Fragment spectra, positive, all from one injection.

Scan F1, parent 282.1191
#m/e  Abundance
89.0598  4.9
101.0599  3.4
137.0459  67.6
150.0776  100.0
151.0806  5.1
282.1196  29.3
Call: Tentative composition C11H16N5O4+. RT 1.0 min.
Fragment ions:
- 282.1196 = precursor
- 150.0776 = C6H8N5+
- 137.0459 = C5H5N4O+
- 89.0598 = C4H9O2+

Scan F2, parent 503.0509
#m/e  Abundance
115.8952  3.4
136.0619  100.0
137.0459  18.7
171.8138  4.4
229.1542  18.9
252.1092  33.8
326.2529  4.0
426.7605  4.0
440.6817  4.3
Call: Low-mass fragments fit 137.0459 C5H5N4O+, 136.0619 C5H6N5+. RT 2.4 min.

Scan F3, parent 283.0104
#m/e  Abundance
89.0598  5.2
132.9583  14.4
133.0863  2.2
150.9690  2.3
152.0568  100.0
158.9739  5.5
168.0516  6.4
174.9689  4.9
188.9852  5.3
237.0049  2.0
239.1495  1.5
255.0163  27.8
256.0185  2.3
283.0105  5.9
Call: Mass differences fit CO to 255.0163. Low-mass fragments fit 89.0598 C4H9O2+. RT 2.6 min.

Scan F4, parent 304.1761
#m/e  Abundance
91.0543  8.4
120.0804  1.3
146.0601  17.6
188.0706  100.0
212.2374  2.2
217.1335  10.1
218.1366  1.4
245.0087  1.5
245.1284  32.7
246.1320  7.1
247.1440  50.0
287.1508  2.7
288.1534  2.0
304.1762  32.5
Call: Low-mass fragments fit 91.0543 C7H7+. RT 4.3 min.

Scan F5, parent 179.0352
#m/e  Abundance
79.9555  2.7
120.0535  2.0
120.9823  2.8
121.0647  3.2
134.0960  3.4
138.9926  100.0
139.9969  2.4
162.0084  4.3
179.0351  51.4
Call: Likely iron adduct ion: FeC3H13N3O2+. RT 4.7 min.

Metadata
Sample origin: Homo sapiens
MS platform: Q Exactive
Preparation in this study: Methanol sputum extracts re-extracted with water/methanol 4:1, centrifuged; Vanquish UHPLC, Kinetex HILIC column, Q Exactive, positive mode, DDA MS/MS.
Aspergillus reads: present
Treatment: tobramycin
Method: HILIC positive DDA Q Exactive
Clinical group: cystic fibrosis
Material: sputum
Extract: methanol, then water/methanol 4:1
Data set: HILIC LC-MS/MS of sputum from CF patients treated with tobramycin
Tags: Cystic fibrosis, HILIC, Sputum
